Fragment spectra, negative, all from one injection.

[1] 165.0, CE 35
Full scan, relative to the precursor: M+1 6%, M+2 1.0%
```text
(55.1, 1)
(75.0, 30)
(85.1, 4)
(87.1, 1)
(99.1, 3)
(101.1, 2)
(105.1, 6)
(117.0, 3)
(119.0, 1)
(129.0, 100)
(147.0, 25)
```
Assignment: Ion formula probably C5H9O6-. A better scan would help confirm this. Retention 375 s.

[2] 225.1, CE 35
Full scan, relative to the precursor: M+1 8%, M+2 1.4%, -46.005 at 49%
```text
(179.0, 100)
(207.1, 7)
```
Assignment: Ion formula probably C7H13O8-. Retention 375 s.

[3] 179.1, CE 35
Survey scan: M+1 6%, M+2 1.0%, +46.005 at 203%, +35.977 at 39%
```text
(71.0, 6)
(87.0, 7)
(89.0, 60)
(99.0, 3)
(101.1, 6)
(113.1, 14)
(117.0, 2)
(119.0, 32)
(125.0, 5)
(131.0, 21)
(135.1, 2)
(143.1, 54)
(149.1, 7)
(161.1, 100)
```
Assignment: Ion formula probably C6H11O6-. A better scan would help confirm this. Retention 376 s.

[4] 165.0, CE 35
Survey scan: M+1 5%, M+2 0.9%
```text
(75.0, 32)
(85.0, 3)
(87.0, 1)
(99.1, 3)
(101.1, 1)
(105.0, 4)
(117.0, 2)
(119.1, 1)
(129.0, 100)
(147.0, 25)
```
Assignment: Ion formula probably C5H9O6-. A better scan would help confirm this. Retention 376 s.

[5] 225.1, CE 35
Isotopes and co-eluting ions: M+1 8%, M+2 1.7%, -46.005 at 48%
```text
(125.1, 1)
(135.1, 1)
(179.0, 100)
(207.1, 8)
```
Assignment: Ion formula probably C7H13O8-. A better scan would help confirm this. Retention 377 s.

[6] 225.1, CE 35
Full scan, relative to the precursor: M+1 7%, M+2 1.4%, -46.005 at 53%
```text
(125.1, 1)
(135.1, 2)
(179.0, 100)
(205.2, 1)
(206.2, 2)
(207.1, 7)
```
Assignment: Ion formula probably C7H13O8-. A better scan would help confirm this. Retention 378 s.

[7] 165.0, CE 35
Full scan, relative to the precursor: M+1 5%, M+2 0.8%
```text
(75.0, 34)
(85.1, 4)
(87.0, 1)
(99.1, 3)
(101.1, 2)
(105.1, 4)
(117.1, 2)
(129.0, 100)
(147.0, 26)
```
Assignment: Ion formula probably C5H9O6-. A better scan would help confirm this. Retention 378 s.

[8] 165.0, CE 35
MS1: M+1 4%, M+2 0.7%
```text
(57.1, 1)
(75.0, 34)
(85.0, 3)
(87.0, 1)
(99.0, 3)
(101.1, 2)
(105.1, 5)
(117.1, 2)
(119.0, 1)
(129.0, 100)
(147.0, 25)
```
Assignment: Ion formula probably C5H9O6-. A better scan would help confirm this. Retention 380 s.

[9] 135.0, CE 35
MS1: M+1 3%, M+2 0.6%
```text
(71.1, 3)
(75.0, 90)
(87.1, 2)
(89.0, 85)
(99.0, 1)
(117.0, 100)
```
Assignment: Ion formula C4H7O5-; adduct and structure open. Retention 381 s.

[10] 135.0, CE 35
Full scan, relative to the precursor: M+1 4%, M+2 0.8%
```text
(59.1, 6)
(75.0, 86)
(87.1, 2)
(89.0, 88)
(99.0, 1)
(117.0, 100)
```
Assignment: Ion formula probably C4H7O5-. Retention 383 s.

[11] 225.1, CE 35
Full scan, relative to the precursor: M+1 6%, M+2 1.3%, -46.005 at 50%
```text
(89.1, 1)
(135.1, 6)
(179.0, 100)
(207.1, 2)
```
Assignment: Ion formula probably C7H13O8-. A better scan would help confirm this. Retention 384 s.

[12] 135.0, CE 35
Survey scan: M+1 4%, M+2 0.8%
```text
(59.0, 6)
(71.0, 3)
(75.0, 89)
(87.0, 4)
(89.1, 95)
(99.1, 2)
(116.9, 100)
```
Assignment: Ion formula probably C4H7O5-. Retention 385 s.

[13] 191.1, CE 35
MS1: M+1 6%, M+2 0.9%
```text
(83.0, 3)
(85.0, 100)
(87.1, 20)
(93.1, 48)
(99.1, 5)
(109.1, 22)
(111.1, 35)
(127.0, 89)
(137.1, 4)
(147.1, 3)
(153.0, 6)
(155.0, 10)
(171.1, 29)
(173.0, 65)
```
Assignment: Ion formula probably C7H11O6-. A better scan would help confirm this. Retention 403 s.

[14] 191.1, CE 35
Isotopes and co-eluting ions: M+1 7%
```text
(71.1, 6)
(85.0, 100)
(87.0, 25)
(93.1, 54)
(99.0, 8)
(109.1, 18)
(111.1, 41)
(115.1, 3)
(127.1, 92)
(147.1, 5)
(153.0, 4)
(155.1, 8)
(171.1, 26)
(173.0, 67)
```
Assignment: Ion formula probably C7H11O6-. A better scan would help confirm this. Retention 405 s.

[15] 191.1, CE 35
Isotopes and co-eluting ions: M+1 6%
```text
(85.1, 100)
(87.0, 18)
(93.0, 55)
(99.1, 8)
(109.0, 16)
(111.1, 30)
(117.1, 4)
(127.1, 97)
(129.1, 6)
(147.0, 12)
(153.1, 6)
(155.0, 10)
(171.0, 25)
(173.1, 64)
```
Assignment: Ion formula probably C7H11O6-. A better scan would help confirm this. Retention 407 s.

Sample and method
Listed for the study as a whole: Jatropha curcas, blank sample
Mass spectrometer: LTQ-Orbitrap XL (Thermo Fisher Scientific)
Sample metadata: tissue: fruit; organism: Jatropha curcas; isolate: KDRI2022_SE15_JC0004; dev stage: stage 4
Project: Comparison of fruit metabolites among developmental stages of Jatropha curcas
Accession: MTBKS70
